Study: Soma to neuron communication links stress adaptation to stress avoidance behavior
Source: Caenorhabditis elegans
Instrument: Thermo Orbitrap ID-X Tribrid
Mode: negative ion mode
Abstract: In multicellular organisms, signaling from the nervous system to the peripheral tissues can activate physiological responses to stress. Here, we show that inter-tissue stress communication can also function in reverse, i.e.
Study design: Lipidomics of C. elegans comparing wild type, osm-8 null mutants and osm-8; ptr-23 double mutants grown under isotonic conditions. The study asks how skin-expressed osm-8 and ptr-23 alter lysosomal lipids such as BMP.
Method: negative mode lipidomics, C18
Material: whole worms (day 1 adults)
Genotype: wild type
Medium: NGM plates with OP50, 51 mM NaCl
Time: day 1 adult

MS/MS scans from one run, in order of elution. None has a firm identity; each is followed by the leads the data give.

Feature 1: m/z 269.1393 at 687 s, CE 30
57.035; 91 [C3H5O-] | 72.993; 100 [C2HO3- loss of C12H20O2] | 81.018; 79 | 155.825; 84 | 269.141; 89 [C14H21O5- (precursor)]
Call: Ion formula probably C14H21O5-. The spectrum may be mixed.

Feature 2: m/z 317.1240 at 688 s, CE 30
57.035; 17 [C3H5O-] | 59.014; 100 [C2H3O2-] | 67.925; 16 | 87.009; 44 [C3H3O3-] | 99.045; 67 [C5H7O2-] | 113.061; 20 [C6H9O2-] | 134.958; 14 | 145.995; 15 |
257.139; 19 | 307.325; 15
Call: Ion formula probably C14H21O8-. The spectrum may be mixed.

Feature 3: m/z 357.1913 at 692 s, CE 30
59.014; 100 [C2H3O2-] | 84.355; 21 | 87.009; 49 [C3H3O3-] | 105.384; 22 | 115.395; 20
Call: The ion is C18H29O7-. The spectrum may be mixed.

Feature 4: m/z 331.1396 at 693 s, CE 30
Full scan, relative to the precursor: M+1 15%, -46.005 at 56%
59.014; 100 [C2H3O2-] | 71.685; 9 | 111.905; 8 | 239.379; 9 | 271.118; 11 [C13H19O6- loss of C2H4O2]
Call: The ion is C15H23O8-.

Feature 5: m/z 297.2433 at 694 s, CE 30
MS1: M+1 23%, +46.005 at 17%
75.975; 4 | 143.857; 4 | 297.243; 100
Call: Ion formula probably C18H33O3-. A better scan would help confirm this.

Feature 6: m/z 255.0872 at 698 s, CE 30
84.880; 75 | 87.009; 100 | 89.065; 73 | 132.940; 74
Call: Ion formula probably C12H15O6-. The spectrum may be mixed.

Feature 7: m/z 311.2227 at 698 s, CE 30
59.014; 29 [C2H3O2-] | 91.946; 25 | 113.061; 29 [C6H9O2- loss of C12H22O2] | 194.100; 27 | 223.207; 52 [C15H27O- loss of C3H4O3] | 311.222; 100 [C18H31O4- (precursor)]
Call: Ion formula probably C18H31O4-. The spectrum may be mixed.

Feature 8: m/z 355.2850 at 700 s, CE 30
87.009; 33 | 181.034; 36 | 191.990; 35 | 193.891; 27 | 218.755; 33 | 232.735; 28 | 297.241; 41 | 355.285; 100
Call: Ion formula probably C21H39O4-. The spectrum may be mixed.

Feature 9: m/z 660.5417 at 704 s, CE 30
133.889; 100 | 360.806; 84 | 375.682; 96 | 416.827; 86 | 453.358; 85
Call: Likely inorganic or metal-containing ion. The spectrum may be mixed.

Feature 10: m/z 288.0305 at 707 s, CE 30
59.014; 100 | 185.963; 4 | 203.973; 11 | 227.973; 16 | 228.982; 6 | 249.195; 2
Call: Formula candidates: C11H12Cl2N3O2- 0.51. If right, neutral C11H13Cl2N3O2, [M-H]-. Assuming C11H12Cl2N3O2-: main product ions: 228.982 C10H7Cl2O2-, 227.973 C8H4Cl2N3O-, 203.973 C6H4Cl2N3O-, 185.963 C6H2Cl2N3-, 59.014 C2H3O2-. The spectrum may be mixed.

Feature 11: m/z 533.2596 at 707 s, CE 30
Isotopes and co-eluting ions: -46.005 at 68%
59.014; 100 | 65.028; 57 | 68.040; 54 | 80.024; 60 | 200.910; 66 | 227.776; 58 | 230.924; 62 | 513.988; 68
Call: Ion formula probably C25H41O12-. Another ion of the same compound would help confirm this. Much of the strong signal is not assigned to this ion.

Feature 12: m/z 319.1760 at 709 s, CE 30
59.014; 100 [C2H3O2-] | 62.910; 21 | 71.340; 22 | 87.009; 27 [C3H3O3-] | 91.749; 25 | 211.627; 24
Call: Ion formula probably C15H27O7-. The spectrum may be mixed.

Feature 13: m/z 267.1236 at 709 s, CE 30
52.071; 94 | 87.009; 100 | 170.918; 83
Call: Ion formula probably C14H19O5-. The spectrum may be mixed.

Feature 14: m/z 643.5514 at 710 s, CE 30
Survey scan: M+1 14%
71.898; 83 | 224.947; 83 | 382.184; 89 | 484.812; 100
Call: Likely inorganic or metal-containing ion.

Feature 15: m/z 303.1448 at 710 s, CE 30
59.014; 100 [C2H3O2-] | 73.029; 28 [C3H5O2-] | 87.009; 34 [C3H3O3-] | 89.024; 21 [C3H5O3-]
Call: Ion formula probably C14H23O7-. The spectrum may be mixed.

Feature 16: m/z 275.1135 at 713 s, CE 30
59.014; 100 [C2H3O2-] | 87.009; 53 [C3H3O3- loss of C9H16O4] | 88.023; 59 | 143.072; 62 [C7H11O3- loss of C5H8O4] | 179.081; 47
Call: Ion formula probably C12H19O7-. The spectrum may be mixed.

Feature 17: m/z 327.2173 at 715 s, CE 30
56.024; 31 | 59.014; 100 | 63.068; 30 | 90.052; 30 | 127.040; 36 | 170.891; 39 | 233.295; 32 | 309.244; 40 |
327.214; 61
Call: Ion formula probably C18H31O5-. A better scan would help confirm this. The spectrum may be mixed.

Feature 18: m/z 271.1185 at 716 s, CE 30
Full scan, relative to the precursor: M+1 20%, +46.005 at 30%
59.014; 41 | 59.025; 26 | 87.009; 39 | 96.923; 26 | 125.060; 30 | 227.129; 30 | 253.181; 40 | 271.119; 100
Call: Ion formula probably C13H19O6-. A better scan would help confirm this.

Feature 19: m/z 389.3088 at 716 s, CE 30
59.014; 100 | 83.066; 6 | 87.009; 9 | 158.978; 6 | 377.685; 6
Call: Formula candidates: C22H45O3S- 0.41. The spectrum may be mixed.

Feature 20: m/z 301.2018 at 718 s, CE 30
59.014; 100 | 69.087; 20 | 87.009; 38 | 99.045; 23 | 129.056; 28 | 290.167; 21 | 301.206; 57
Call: Formula candidates: C16H29O5- 0.89. Assuming C16H29O5-: peaks explained: 129.056 C6H9O3-, 99.045 C5H7O2-, 87.009 C3H3O3-, 59.014 C2H3O2-. The spectrum may be mixed.

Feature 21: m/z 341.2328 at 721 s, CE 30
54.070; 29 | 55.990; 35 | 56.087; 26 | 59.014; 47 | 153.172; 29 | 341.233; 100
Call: Ion formula probably C19H33O5-. The spectrum may be mixed.

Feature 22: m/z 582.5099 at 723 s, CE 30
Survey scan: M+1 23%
111.948; 9 | 223.207; 9 [C15H27O-] | 249.224; 13 | 254.247; 12 | 280.266; 27 | 492.485; 10 | 522.488; 100 [C33H64NO3- loss of C2H4O2]
Call: Likely the lipid Cer 33:1;O2 (C33H65NO3, [M+CH3COO]-). A better scan would help confirm this.

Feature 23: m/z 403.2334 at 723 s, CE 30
59.014; 100 [C2H3O2-] | 113.061; 28 [C6H9O2-] | 124.498; 19 | 129.334; 17 | 133.625; 22 | 142.286; 16 | 162.364; 16
Call: The ion is C20H35O8-. The spectrum may be mixed.

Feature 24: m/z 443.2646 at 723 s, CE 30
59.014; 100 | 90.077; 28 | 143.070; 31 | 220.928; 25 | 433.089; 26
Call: Ion formula probably C23H39O8-. The spectrum may be mixed.

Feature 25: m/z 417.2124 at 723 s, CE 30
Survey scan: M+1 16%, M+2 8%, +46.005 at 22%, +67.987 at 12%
59.014; 100 [C2H3O2-] | 89.765; 12 | 94.646; 11 | 143.072; 12 [C7H11O3-] | 188.269; 12 | 315.208; 12
Call: Ion formula probably C20H33O9-.
